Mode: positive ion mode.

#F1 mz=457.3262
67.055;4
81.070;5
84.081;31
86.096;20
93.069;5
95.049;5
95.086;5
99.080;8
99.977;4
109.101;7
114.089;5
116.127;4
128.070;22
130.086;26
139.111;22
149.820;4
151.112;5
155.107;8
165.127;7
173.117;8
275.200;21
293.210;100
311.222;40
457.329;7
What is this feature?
Ion formula probably C24H45N2O6+. A better scan would help confirm this. (p = 0.81). It comes off at 207 s.
Peak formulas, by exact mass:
457.329 precursor
311.222 C18H31O4+
293.210 C18H29O3+
173.117 C9H17O3+
165.127 C11H17O+
155.107 C9H15O2+
151.112 C10H15O+
139.111 C9H15O+
130.086 C6H12NO2+
128.070 C6H10NO2+
109.101 C8H13+
99.080 C6H11O+
95.086 C7H11+
95.049 C6H7O+
93.069 C7H9+
86.096 C5H12N+
84.081 C5H10N+
81.070 C6H9+

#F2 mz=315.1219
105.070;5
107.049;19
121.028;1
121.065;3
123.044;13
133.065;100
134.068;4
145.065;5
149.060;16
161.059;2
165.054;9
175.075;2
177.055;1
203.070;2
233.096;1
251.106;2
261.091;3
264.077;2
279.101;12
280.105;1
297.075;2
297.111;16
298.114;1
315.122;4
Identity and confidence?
[M+H]+ of C18H18O5; a weak lead is 6-Hydroxyenterolactone, O=C1OCC(Cc2cccc(O)c2)C1Cc1cc(O)ccc1O or something close to it. Likely class: Furanoid lignans. (p = 0.52). It comes off at 216 s.
Ranked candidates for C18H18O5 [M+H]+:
0.26 5-Hydroxyenterolactone, O=C1OCC(Cc2cccc(O)c2)C1Cc1cc(O)cc(O)c1
0.10 4'-Hydroxyenterolactone, O=C1OCC(Cc2ccc(O)c(O)c2)C1Cc1cccc(O)c1
0.08 4-Hydroxyenterolactone, O=C1OCC(Cc2cccc(O)c2)C1Cc1ccc(O)c(O)c1
0.04 6'-Hydroxyenterolactone, O=C1OCC(Cc2cc(O)ccc2O)C1Cc1cccc(O)c1
0.04 6-Hydroxyenterolactone, O=C1OCC(Cc2cccc(O)c2)C1Cc1cc(O)ccc1O
0.48 something else
Peak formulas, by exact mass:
315.122 precursor
297.111 C18H17O4+ (loss of H2O)
279.101 C18H15O3+ (loss of 2 H2O)
165.054 C9H9O3+
149.060 C9H9O2+
145.065 C10H9O+
133.065 C9H9O+
123.044 C7H7O2+
107.049 C7H7O+
105.070 C8H9+

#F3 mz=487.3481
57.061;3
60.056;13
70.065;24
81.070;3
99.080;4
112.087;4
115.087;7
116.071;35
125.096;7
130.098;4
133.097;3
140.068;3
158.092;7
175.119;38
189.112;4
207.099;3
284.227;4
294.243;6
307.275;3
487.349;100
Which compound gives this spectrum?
Formula candidates: C24H47N4O6+, score 0.28. Small ions: 158.092 C6H12N3O2+, 133.097 C5H13N2O2+, 130.098 C5H12N3O+, 125.096 C8H13O+, 116.071 C5H10NO2+, 115.087 C5H11N2O+, 112.087 C5H10N3+, 99.080 C6H11O+, 81.070 C6H9+, 70.065 C4H8N+. Often a marker: 70.065 (proline immonium); isomers are possible. It comes off at 213 s.

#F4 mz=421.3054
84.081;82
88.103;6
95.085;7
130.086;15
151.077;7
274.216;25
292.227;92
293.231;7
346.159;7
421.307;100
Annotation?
Ion formula probably C24H41N2O4+. (p = 0.73). It comes off at 210 s.
Peak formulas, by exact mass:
421.307 precursor
292.227 C18H30NO2+
274.216 C18H28NO+
130.086 C6H12NO2+
95.085 C7H11+
84.081 C5H10N+

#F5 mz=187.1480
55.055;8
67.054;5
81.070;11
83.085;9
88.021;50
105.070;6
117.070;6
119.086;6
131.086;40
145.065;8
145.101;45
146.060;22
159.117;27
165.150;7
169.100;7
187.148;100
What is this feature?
Ion formula C14H19+; adduct and structure open. (p = 1.00). It comes off at 211 s.
Peak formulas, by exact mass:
187.148 precursor
159.117 C12H15+ (loss of C2H4)
145.101 C11H13+ (loss of C3H6)
131.086 C10H11+ (loss of C4H8)
119.086 C9H11+ (loss of C5H8)
117.070 C9H9+ (loss of C5H10)
105.070 C8H9+ (loss of C6H10)
83.085 C6H11+
81.070 C6H9+
67.054 C5H7+
55.055 C4H7+

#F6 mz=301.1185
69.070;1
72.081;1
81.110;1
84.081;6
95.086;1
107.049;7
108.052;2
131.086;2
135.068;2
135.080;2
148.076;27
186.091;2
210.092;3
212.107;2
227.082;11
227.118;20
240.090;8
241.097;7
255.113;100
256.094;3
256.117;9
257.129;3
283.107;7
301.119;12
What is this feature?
Ion C16H17N2O4+, likely [M+H]+ of C16H16N2O4; structure open. (p = 0.81). It comes off at 210 s.
Ranked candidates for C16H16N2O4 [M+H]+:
0.05 C=CC1=C(C)C(=CC2=C(C)C(=CCC(=O)O)C(=O)N2)NC1=O (in silico)
0.05 C=CC1=C(C)C(=O)NC1=CC1=C(C)C(=CCC(=O)O)C(=O)N1 (in silico)
0.90 something else
Peak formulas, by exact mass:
301.119 precursor
283.107 C16H15N2O3+ (loss of H2O)
255.113 C15H15N2O2+ (loss of CH2O2)
241.097 C14H13N2O2+ (loss of C2H4O2)
227.118 C14H15N2O+ (loss of C2H2O3)
227.082 C13H11N2O2+ (loss of C3H6O2)
148.076 C9H10NO+
107.049 C7H7O+
84.081 C5H10N+

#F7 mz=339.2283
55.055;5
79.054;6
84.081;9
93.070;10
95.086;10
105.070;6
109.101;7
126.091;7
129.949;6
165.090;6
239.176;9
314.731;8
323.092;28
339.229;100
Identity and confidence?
Ion C18H31N2O4+, likely [M+H]+ of C18H30N2O4; structure open. A better scan would help confirm this. (p = 0.72). It comes off at 211 s.
Peak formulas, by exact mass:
339.229 precursor
239.176 C13H23N2O2+
165.090 C10H13O2+
126.091 C7H12NO+
109.101 C8H13+
105.070 C8H9+
95.086 C7H11+
93.070 C7H9+
84.081 C5H10N+
79.054 C6H7+
55.055 C4H7+

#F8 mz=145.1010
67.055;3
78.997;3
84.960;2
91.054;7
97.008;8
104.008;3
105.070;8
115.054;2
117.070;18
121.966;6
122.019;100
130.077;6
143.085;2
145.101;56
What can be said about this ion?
Ion formula C11H13+; adduct and structure open. Much of the strong signal is not assigned to this ion. It comes off at 213 s.

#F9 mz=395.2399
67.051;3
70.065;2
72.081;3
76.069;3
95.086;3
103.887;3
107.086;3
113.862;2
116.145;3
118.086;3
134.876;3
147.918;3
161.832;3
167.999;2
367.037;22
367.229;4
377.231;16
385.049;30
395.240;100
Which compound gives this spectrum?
Ion formula probably C20H36NaO6+. A better scan would help confirm this. It comes off at 218 s.

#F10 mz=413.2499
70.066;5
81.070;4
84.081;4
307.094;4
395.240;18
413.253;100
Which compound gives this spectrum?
Neutral losses: H2O to 395.240. Small ions: 84.081 C5H10N+, 81.070 C6H9+, 70.066 C4H8N+. Often a marker: 84.081 (lysine or pipecolate immonium), 70.066 (proline immonium); isomers are possible. It comes off at 210 s.

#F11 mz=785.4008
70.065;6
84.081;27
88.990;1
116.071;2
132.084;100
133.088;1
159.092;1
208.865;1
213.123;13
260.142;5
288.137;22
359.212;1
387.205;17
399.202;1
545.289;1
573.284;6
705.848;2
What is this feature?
Ion C38H57N8O8S+, likely [M+H]+ of C38H56N8O8S; structure open. (p = 0.78). It comes off at 214 s.
Ranked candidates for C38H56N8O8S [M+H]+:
0.10 CSCCC(C(=O)NC(CCC(N)=O)C(=O)NC(C(=O)NC(Cc1c[nH]c2ccccc12)C(=O)N1CCCC1C(=O)N1CCCC1C(=O)O)C(C)C)N(C)C (in silico)
0.90 something else
Peak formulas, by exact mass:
132.084 C6H14NS+
84.081 C5H10N+
70.065 C4H8N+

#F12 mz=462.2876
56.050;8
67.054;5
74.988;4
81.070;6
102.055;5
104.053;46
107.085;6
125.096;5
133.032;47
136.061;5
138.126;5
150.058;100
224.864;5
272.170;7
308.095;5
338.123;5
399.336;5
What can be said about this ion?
Ion formula probably C23H44NO6S+. (p = 0.72). It comes off at 213 s.
Peak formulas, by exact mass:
150.058 C5H12NO2S+
136.061 C4H10NO4+
133.032 C5H9O2S+
125.096 C8H13O+
107.085 C8H11+
104.053 C4H10NS+
102.055 C4H8NO2+
81.070 C6H9+
67.054 C5H7+
56.050 C3H6N+

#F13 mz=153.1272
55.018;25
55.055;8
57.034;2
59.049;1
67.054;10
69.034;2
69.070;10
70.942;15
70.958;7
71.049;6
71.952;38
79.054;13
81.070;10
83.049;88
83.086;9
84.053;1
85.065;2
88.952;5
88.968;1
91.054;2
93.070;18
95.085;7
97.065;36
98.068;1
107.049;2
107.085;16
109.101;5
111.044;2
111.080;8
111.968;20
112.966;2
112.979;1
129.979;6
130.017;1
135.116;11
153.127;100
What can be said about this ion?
[M+H]+ of C10H16O; a weak lead is 2,4-Decadienal, CCCCCC=CC=CC=O or something close to it. (p = 0.61). It comes off at 213 s.
Ranked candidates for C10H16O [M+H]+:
0.61 2,4-Decadienal, CCCCCC=CC=CC=O
0.07 dec-1-en-4-yn-3-ol, C=CC(O)C#CCCCCC
0.32 something else
Peak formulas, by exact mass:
153.127 precursor
135.116 C10H15+ (loss of H2O)
111.080 C7H11O+ (loss of C3H6)
109.101 C8H13+ (loss of C2H4O)
107.085 C8H11+ (loss of C2H6O)
97.065 C6H9O+ (loss of C4H8)
95.085 C7H11+ (loss of C3H6O)
93.070 C7H9+ (loss of C3H8O)
83.086 C6H11+ (loss of C4H6O)
83.049 C5H7O+ (loss of C5H10)
81.070 C6H9+ (loss of C4H8O)
79.054 C6H7+ (loss of C4H10O)
71.049 C4H7O+ (loss of C6H10)
69.070 C5H9+ (loss of C5H8O)
67.054 C5H7+ (loss of C5H10O)
55.055 C4H7+ (loss of C6H10O)
55.018 C3H3O+ (loss of C7H14)

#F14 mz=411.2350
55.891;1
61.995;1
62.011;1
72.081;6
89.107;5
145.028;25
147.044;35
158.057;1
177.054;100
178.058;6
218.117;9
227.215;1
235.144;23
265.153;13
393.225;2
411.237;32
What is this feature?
Ion formula probably C20H36NaO7+. A better scan would help confirm this. (p = 0.72). It comes off at 217 s.
Peak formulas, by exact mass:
411.237 precursor
177.054 C10H9O3+
147.044 C9H7O2+
145.028 C9H5O2+

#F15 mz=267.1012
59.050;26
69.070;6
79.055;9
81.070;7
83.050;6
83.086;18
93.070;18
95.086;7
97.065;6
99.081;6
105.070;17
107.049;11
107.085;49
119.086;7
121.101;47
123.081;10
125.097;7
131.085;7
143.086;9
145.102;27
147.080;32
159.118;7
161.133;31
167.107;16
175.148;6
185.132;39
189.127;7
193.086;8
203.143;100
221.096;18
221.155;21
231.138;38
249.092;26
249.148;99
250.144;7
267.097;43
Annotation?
Ion formula C17H15O3+; adduct and structure open. It comes off at 207 s.

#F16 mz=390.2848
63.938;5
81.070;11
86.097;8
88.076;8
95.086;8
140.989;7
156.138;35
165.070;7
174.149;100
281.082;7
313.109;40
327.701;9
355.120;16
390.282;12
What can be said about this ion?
Ion formula probably C20H40NO6+. This ion alone may not settle the call. (p = 0.66). It comes off at 215 s.
Peak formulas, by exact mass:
390.282 precursor
174.149 C9H20NO2+
165.070 C13H9+
156.138 C9H18NO+
95.086 C7H11+
81.070 C6H9+

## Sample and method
Sample origin: Mus musculus
MS platform: Q Exactive
Study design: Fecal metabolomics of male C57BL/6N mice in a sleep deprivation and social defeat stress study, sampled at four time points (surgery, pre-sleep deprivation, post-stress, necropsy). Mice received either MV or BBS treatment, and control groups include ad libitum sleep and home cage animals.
Sample metadata: extract: methanol-water (1:1); latitude and longitude as deposited: 42.06 N, 87.67 W; sleep: sleep deprivation; strain: C57BL/6N; treatment: MV; time: surgery; method: C18 reverse phase, positive mode, Q Exactive; material: stool
Study: ONR Primary - Stool
Tags: sleep, GNPS, ONR, Stool, Metabolomics
